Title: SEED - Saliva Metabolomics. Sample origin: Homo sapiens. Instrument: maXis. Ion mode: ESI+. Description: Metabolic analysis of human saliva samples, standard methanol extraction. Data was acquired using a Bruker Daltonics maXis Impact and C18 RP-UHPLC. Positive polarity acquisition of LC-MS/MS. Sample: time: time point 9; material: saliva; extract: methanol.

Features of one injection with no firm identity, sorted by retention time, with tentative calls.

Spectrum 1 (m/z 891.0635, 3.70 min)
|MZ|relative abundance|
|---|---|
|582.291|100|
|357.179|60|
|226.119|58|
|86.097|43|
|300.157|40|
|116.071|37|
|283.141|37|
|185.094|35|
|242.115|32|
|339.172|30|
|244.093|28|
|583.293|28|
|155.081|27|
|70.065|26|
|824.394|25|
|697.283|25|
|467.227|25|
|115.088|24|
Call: By mass alone: 116.071 C5H10NO2+, 115.088 C5H11N2O+, 86.097 C5H12N+, 70.065 C4H8N+. Possible markers: 86.097 (leucine or isoleucine immonium), 70.065 (proline immonium). Formula: undetermined. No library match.

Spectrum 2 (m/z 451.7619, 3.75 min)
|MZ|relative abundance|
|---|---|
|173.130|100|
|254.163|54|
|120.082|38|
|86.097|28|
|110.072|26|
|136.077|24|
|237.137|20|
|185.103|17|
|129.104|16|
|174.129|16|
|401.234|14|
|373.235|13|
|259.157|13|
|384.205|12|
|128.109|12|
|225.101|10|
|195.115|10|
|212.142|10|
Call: By mass alone: 174.129 C12H16N+, 136.077 C8H10NO+, 129.104 C6H13N2O+, 120.082 C8H10N+, 86.097 C5H12N+. Possible markers: 136.077 (tyrosine immonium), 120.082 (phenylalanine immonium), 86.097 (leucine or isoleucine immonium). Formula: undetermined. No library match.

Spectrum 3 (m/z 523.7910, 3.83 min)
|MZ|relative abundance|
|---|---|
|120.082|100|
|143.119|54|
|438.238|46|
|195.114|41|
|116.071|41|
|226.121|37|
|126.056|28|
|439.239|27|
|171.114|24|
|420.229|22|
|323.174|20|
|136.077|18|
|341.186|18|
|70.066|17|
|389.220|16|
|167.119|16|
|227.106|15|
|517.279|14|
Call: By mass alone: 143.119 C7H15N2O+, 120.082 C8H10N+, 116.071 C5H10NO2+, 70.066 C4H8N+. Possible markers: 120.082 (phenylalanine immonium), 70.066 (proline immonium). Formula: undetermined. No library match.

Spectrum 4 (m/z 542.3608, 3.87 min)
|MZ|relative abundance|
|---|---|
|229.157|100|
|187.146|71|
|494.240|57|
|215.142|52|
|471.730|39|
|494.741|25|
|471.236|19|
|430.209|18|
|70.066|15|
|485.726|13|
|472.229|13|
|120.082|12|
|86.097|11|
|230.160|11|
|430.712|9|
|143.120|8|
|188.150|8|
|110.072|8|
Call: Ion C26H48N5O7+, likely [M+H]+ of C26H47N5O7; structure open.
Peaks: m/z 229.157 C11H21N2O3+; m/z 215.142 C13H17N3+•; m/z 187.146 C9H19N2O2+; m/z 143.120 C7H15N2O+; m/z 120.082 C8H10N+; m/z 110.072 C5H8N3+; m/z 86.097 C5H12N+; m/z 70.066 C4H8N+

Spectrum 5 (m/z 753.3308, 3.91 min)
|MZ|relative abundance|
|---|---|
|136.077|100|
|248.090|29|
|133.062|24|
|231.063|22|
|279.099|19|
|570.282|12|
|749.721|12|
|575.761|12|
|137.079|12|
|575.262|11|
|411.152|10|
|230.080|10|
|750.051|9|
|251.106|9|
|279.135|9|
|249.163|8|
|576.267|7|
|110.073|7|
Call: Formula: undetermined. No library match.

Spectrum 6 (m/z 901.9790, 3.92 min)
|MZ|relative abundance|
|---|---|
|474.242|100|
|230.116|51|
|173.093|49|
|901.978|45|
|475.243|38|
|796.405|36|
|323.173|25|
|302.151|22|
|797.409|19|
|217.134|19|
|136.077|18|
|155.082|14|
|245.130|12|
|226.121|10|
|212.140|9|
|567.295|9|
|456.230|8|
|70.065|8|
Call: By mass alone: 136.077 C8H10NO+, 70.065 C4H8N+. Possible markers: 136.077 (tyrosine immonium). Formula: undetermined. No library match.

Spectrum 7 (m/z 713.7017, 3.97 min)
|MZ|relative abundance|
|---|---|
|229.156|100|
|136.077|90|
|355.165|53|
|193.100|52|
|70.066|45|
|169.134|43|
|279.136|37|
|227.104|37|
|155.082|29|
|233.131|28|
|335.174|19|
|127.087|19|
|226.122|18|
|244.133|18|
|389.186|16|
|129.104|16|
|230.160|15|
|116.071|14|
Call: By mass alone: 136.077 C8H10NO+, 116.071 C5H10NO2+, 70.066 C4H8N+. Possible markers: 136.077 (tyrosine immonium), 70.066 (proline immonium). Formula: undetermined. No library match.

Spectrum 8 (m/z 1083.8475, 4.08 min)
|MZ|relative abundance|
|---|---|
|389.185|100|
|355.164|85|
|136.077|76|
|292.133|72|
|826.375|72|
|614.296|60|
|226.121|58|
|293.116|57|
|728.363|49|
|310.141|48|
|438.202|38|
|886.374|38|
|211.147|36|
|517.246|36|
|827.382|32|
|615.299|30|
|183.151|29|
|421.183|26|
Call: By mass alone: 136.077 C8H10NO+. Possible markers: 136.077 (tyrosine immonium). Formula: undetermined. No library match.

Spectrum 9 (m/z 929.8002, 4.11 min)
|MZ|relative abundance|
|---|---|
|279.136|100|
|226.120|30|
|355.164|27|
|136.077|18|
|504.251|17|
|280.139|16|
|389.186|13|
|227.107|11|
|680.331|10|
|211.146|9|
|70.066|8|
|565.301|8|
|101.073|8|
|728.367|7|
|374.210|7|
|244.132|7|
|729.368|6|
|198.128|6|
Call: By mass alone: 136.077 C8H10NO+, 70.066 C4H8N+. Possible markers: 136.077 (tyrosine immonium). Formula: undetermined. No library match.

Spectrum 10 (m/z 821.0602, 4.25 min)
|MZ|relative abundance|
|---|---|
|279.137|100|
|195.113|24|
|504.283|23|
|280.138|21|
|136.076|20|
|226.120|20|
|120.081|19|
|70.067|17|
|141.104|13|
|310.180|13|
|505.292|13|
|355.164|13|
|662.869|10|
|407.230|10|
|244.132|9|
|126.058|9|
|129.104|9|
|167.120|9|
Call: By mass alone: 70.067 C4H8N+. Possible markers: 70.067 (proline immonium). Formula: undetermined. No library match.

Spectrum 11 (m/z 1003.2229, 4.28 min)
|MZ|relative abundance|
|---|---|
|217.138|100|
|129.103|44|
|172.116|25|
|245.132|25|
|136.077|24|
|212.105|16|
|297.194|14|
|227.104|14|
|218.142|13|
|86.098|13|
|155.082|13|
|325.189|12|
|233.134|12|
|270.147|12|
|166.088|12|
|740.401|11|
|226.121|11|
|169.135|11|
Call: By mass alone: 136.077 C8H10NO+, 86.098 C5H12N+. Possible markers: 136.077 (tyrosine immonium). Formula: undetermined. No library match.

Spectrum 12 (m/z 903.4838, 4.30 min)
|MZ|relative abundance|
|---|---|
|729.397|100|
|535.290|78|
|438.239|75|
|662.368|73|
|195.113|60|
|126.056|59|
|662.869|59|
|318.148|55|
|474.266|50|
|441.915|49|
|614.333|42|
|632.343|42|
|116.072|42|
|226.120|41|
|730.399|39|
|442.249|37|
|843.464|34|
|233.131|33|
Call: Precursor loses C2H4O2 to 843.464. By mass alone: 126.056 C6H8NO2+, 116.072 C5H10NO2+. Formula: undetermined. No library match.

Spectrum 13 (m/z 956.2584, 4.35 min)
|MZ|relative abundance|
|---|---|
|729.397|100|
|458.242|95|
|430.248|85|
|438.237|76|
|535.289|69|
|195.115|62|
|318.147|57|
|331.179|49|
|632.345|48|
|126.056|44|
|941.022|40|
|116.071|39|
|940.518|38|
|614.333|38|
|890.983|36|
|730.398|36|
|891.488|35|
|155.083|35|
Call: By mass alone: 126.056 C6H8NO2+, 116.071 C5H10NO2+. Formula: undetermined. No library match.

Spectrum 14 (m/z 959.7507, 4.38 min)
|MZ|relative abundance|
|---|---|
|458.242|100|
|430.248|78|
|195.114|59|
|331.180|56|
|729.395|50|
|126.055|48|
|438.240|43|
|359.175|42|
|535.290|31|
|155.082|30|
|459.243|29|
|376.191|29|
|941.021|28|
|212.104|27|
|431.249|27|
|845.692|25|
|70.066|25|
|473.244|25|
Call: By mass alone: 70.066 C4H8N+. Possible markers: 70.066 (proline immonium). Formula: undetermined. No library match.

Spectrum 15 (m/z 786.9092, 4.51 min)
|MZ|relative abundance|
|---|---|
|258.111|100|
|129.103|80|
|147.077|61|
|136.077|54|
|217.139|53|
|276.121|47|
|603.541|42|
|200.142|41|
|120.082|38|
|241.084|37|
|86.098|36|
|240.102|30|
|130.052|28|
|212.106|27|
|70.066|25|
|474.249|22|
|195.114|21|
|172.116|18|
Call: By mass alone: 120.082 C8H10N+, 70.066 C4H8N+. Possible markers: 120.082 (phenylalanine immonium), 70.066 (proline immonium). Formula: undetermined. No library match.

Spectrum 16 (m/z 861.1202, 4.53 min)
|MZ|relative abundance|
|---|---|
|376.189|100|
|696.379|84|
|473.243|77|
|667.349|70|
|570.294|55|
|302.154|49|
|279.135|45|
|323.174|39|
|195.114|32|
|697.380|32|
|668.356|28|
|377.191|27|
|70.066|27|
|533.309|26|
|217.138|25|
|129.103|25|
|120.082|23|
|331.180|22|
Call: By mass alone: 129.103 C6H13N2O+, 120.082 C8H10N+, 70.066 C4H8N+. Possible markers: 120.082 (phenylalanine immonium), 70.066 (proline immonium). Formula: undetermined. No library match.

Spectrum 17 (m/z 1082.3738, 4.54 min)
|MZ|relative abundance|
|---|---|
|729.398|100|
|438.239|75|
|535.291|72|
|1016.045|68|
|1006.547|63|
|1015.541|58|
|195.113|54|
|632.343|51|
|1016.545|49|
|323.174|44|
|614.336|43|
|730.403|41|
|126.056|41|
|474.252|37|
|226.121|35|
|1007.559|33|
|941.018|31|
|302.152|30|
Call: By mass alone: 126.056 C6H8NO2+. Formula: undetermined. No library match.

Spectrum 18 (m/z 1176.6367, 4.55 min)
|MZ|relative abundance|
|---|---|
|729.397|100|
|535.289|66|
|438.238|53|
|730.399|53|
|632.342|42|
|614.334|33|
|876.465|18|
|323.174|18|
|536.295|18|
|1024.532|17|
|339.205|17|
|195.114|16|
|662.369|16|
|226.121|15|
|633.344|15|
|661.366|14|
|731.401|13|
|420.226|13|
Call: Formula: undetermined. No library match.

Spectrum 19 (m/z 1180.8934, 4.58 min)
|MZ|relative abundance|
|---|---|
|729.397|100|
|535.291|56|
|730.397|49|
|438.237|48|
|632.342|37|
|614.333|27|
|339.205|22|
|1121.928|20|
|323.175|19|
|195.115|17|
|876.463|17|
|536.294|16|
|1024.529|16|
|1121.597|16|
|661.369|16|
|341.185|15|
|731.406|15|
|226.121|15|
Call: Formula: undetermined. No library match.

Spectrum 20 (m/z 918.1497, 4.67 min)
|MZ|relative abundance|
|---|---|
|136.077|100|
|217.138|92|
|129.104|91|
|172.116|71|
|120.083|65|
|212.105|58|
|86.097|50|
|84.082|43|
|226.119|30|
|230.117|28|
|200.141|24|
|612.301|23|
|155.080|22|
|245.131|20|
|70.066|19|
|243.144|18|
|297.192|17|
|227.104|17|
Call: By mass alone: 136.077 C8H10NO+, 129.104 C6H13N2O+, 86.097 C5H12N+, 84.082 C5H10N+, 70.066 C4H8N+. Possible markers: 136.077 (tyrosine immonium), 86.097 (leucine or isoleucine immonium), 84.082 (lysine or pipecolate immonium). Formula: undetermined. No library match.

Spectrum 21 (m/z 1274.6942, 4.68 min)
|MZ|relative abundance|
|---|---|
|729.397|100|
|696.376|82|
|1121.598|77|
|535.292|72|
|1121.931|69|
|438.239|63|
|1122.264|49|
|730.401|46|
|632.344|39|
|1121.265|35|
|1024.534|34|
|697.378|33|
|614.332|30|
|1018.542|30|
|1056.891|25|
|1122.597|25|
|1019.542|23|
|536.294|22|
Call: Formula: undetermined. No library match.

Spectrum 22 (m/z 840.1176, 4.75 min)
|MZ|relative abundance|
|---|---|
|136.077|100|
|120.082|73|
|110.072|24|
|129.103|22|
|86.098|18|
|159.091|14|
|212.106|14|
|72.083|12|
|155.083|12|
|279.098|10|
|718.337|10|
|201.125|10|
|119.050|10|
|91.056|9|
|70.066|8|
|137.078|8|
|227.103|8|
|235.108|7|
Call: By mass alone: 136.077 C8H10NO+, 120.082 C8H10N+, 86.098 C5H12N+, 70.066 C4H8N+. Possible markers: 136.077 (tyrosine immonium), 120.082 (phenylalanine immonium), 86.098 (leucine or isoleucine immonium). Formula: undetermined. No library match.

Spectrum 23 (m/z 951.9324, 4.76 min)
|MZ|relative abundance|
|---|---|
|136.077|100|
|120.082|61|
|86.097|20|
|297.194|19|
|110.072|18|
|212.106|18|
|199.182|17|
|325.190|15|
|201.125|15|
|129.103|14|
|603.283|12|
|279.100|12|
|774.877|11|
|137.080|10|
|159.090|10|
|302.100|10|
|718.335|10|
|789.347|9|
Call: By mass alone: 120.082 C8H10N+, 86.097 C5H12N+. Possible markers: 120.082 (phenylalanine immonium), 86.097 (leucine or isoleucine immonium). Formula: undetermined. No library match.

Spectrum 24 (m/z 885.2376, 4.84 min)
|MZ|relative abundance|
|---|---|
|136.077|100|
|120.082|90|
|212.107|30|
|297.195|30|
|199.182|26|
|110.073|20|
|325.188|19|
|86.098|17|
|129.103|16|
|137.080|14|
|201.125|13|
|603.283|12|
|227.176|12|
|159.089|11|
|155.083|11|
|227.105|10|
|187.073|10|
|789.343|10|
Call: By mass alone: 136.077 C8H10NO+, 120.082 C8H10N+, 86.098 C5H12N+. Possible markers: 136.077 (tyrosine immonium), 120.082 (phenylalanine immonium), 86.098 (leucine or isoleucine immonium). Formula: undetermined. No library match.

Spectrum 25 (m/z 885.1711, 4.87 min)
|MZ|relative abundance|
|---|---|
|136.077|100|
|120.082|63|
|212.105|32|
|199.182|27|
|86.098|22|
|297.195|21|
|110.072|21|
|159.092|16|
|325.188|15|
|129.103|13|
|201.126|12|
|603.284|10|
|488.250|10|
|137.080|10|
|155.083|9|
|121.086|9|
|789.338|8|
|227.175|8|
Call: By mass alone: 120.082 C8H10N+, 86.098 C5H12N+. Possible markers: 120.082 (phenylalanine immonium), 86.098 (leucine or isoleucine immonium). Formula: undetermined. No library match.
